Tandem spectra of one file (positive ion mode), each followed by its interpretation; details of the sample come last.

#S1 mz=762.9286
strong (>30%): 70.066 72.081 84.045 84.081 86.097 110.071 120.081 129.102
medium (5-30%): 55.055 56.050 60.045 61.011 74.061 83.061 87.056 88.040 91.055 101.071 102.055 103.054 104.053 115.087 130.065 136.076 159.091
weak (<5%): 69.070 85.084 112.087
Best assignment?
Low-mass fragments fit 159.091 C10H11N2+, 130.065 C9H8N+, 120.081 C8H10N+, 115.087 C5H11N2O+, 110.071 C5H8N3+, 103.054 C8H7+, 102.055 C4H8NO2+, 101.071 C4H9N2O+, 91.055 C7H7+, 88.040 C3H6NO2+, 87.056 C3H7N2O+, 86.097 C5H12N+, 84.081 C5H10N+, 84.045 C4H6NO+, 83.061 C4H7N2+, 74.061 C3H8NO+, 72.081 C4H10N+, 70.066 C4H8N+, 60.045 C2H6NO+, 56.050 C3H6N+, 55.055 C4H7+. RT 2.4 min.

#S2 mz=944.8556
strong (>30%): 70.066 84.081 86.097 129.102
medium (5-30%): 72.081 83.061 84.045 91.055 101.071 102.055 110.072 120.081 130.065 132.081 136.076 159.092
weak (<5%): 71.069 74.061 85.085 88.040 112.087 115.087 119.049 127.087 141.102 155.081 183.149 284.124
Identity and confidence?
Low-mass fragments fit 159.092 C10H11N2+, 132.081 C9H10N+, 130.065 C9H8N+, 120.081 C8H10N+, 110.072 C5H8N3+, 102.055 C4H8NO2+, 101.071 C4H9N2O+, 91.055 C7H7+, 86.097 C5H12N+, 84.081 C5H10N+, 84.045 C4H6NO+, 83.061 C4H7N2+, 72.081 C4H10N+, 70.066 C4H8N+. RT 2.4 min.

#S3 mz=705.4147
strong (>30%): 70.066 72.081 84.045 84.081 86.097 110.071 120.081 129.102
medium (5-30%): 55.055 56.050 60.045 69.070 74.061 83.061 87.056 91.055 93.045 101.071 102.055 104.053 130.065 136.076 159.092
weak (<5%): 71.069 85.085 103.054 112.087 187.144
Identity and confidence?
Low-mass fragments fit 159.092 C10H11N2+, 130.065 C9H8N+, 120.081 C8H10N+, 110.071 C5H8N3+, 102.055 C4H8NO2+, 101.071 C4H9N2O+, 93.045 C5H5N2+, 91.055 C7H7+, 87.056 C3H7N2O+, 86.097 C5H12N+, 84.081 C5H10N+, 84.045 C4H6NO+, 83.061 C4H7N2+, 74.061 C3H8NO+, 72.081 C4H10N+, 70.066 C4H8N+, 69.070 C5H9+, 60.045 C2H6NO+, 56.050 C3H6N+, 55.055 C4H7+. RT 2.4 min.

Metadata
Sample origin: Golden Syrian hamster
Instrument: Q Exactive Plus
Preparation in this study: Tissue homogenized in water, then 50% methanol; pellet extracted with dichloromethane:methanol 3:1; extracts combined. Thermo Vanquish UHPLC, Kinetex C8 column, Q Exactive Plus, positive mode MS/MS.
Study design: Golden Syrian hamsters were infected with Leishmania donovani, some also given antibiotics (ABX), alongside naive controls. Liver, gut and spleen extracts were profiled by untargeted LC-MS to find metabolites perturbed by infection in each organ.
Treatment: no antibiotics
Material: liver
Method: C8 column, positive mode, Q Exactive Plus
Health: infected with Leishmania donovani
Study: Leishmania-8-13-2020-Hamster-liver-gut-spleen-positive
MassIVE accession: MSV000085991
